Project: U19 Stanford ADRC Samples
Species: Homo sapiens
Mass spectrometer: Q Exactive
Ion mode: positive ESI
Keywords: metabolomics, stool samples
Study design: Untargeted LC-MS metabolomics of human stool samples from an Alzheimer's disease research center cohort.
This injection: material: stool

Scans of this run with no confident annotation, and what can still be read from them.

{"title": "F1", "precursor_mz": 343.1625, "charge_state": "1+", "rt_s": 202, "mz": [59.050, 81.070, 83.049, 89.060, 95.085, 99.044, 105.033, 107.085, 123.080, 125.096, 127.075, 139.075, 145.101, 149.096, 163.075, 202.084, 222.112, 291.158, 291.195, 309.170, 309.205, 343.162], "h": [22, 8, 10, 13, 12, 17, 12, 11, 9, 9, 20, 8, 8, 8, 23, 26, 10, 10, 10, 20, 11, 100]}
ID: Likely formula C17H24N2O4 ([M+Na]+, ion C17H24N2NaO4+). Another ion of the same compound would help confirm this.
Peak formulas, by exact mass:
- 59.050 = C3H7O+
- 81.070 = C6H9+
- 83.049 = C5H7O+
- 95.085 = C7H11+
- 99.044 = C5H7O2+
- 105.033 = C7H5O+
- 107.085 = C8H11+
- 123.080 = C8H11O+
- 125.096 = C8H13O+
- 127.075 = C7H11O2+
- 139.075 = C8H11O2+
- 145.101 = C11H13+
- 149.096 = C10H13O+
- 163.075 = C10H11O2+
- 202.084 = C10H13NNaO2+
- 222.112 = C12H16NO3+
- 343.162 = C17H24N2NaO4+ precursor

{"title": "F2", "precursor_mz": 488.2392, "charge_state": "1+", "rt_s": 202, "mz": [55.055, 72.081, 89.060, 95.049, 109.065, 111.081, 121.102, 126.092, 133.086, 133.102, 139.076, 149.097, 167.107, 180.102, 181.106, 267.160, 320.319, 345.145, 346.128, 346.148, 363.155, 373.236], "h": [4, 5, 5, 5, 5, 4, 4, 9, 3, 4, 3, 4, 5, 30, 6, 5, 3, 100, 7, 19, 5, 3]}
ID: Ion formula probably C25H34N3O7+.
Peak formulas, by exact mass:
- 55.055 = C4H7+
- 72.081 = C4H10N+
- 95.049 = C6H7O+
- 109.065 = C7H9O+
- 111.081 = C7H11O+
- 126.092 = C7H12NO+
- 133.102 = C10H13+
- 167.107 = C10H15O2+
- 180.102 = C10H14NO2+
- 267.160 = C15H23O4+
- 345.145 = C18H21N2O5+
- 346.128 = C18H20NO6+
- 363.155 = C18H23N2O6+

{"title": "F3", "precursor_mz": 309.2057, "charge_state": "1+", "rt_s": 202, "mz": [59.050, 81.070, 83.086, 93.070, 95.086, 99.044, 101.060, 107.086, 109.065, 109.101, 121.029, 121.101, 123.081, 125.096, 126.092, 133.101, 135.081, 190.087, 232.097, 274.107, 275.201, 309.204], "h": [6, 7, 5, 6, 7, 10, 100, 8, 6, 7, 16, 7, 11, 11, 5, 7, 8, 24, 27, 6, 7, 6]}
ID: Ion formula C18H29O4+; adduct and structure open. A better scan would help confirm this.
Peak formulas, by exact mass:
- 59.050 = C3H7O+
- 81.070 = C6H9+
- 83.086 = C6H11+
- 93.070 = C7H9+
- 95.086 = C7H11+
- 99.044 = C5H7O2+
- 101.060 = C5H9O2+
- 107.086 = C8H11+
- 109.065 = C7H9O+
- 109.101 = C8H13+
- 121.029 = C7H5O2+
- 121.101 = C9H13+
- 123.081 = C8H11O+
- 125.096 = C8H13O+
- 133.101 = C10H13+
- 135.081 = C9H11O+
- 309.204 = C18H29O4+ precursor

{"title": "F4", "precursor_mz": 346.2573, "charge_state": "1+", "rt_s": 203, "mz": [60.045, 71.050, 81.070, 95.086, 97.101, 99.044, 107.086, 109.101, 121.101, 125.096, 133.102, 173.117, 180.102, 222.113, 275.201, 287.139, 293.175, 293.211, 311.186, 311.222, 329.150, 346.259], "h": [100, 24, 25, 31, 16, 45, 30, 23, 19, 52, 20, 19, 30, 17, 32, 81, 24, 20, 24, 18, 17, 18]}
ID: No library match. No confident formula. Small ions: 173.117 C9H17O3+, 133.102 C10H13+, 125.096 C8H13O+, 121.101 C9H13+, 109.101 C8H13+, 107.086 C8H11+, 99.044 C5H7O2+, 97.101 C7H13+, 95.086 C7H11+, 81.070 C6H9+, 71.050 C4H7O+, 60.045 C2H6NO+.

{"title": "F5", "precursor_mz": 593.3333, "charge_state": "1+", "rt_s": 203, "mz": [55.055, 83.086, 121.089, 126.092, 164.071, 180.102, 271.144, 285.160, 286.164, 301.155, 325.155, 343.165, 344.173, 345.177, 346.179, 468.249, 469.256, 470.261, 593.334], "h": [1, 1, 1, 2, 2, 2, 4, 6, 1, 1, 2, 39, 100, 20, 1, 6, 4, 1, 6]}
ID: Likely formula C33H44N4O6 ([M+H]+, ion C33H45N4O6+). Likely class: Tetrapyrroles and derivatives.
Chance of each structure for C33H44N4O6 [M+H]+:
- CCC1=C(C)C(Cc2[nH]c(C=C3N=C(CC4NC(=O)C(C)C4CC)C(C)=C3CCC(=O)O)c(CCC(=O)O)c2C)NC1=O (in silico) 16%
- something else 84%
Peak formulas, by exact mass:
- 285.160 = C17H21N2O2+
- 343.165 = C19H23N2O4+
- 344.173 = C19H24N2O4+•
- 468.249 = C26H34N3O5+
- 593.334 = C33H45N4O6+ precursor

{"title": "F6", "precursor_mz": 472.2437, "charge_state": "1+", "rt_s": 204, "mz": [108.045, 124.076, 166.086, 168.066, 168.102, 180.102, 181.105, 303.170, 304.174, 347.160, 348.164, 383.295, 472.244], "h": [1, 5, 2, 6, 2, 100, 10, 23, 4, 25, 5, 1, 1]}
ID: Likely formula C25H33N3O6 ([M+H]+, ion C25H34N3O6+). A better scan would help confirm this.
Peak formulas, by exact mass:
- 124.076 = C7H10NO+
- 168.066 = C8H10NO3+
- 180.102 = C10H14NO2+
- 303.170 = C17H23N2O3+
- 347.160 = C18H23N2O5+
- 472.244 = C25H34N3O6+ precursor

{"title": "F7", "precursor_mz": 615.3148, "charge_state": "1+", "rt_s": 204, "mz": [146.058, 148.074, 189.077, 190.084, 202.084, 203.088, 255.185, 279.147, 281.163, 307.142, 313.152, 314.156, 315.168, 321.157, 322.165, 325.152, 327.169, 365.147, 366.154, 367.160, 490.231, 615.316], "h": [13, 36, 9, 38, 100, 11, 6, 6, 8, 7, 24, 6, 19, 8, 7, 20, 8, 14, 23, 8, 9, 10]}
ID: Tentatively Urobilinogen, CCC1=C(C)C(Cc2[nH]c(Cc3[nH]c(CC4NC(=O)C(C)=C4CC)c(C)c3CCC(=O)O)c(CCC(=O)O)c2C)NC1=O (C33H44N4O6, [M+Na]+). Likely class: Tetrapyrroles and derivatives.
Chance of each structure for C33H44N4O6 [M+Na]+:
- Urobilinogen, CCC1=C(C)C(Cc2[nH]c(Cc3[nH]c(CC4NC(=O)C(C)=C4CC)c(C)c3CCC(=O)O)c(CCC(=O)O)c2C)NC1=O 63%
- CCC1=C(C)C(Cc2[nH]c(Cc3[nH]c(CC4NC(=O)C(CC)=C4C)c(C)c3CCC(=O)O)c(CCC(=O)O)c2C)NC1=O 4%
- something else 33%
Peak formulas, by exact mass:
- 146.058 = C7H9NNaO+
- 148.074 = C7H11NNaO+
- 190.084 = C9H13NNaO2+
- 202.084 = C10H13NNaO2+
- 255.185 = C17H23N2+
- 279.147 = C16H20N2NaO+
- 281.163 = C16H22N2NaO+
- 307.142 = C17H20N2NaO2+
- 322.165 = C17H24NO5+
- 327.169 = C17H24N2NaO3+
- 490.231 = C26H33N3NaO5+
- 615.316 = C33H44N4NaO6+ precursor

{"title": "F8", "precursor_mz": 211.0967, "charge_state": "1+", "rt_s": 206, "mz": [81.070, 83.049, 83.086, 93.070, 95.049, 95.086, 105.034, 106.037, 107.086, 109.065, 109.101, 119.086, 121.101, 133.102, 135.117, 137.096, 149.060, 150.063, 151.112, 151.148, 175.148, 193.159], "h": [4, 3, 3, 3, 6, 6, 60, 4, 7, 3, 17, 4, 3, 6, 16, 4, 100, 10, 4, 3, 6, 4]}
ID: Tentatively 2-(2-Hydroxyethoxy)ethyl benzoate, O=C(OCCOCCO)c1ccccc1 (C11H14O4, [M+H]+). Likely class: Benzene and substituted derivatives.
Chance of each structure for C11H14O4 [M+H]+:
- 2-(2-Hydroxyethoxy)ethyl benzoate, O=C(OCCOCCO)c1ccccc1 65%
- something else 35%
Peak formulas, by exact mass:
- 81.070 = C6H9+
- 95.049 = C6H7O+
- 95.086 = C7H11+
- 105.034 = C7H5O+
- 107.086 = C8H11+
- 109.101 = C8H13+
- 119.086 = C9H11+ (C2H4O4 lost)
- 133.102 = C10H13+ (CH2O4 lost)
- 149.060 = C9H9O2+ (C2H6O2 lost)
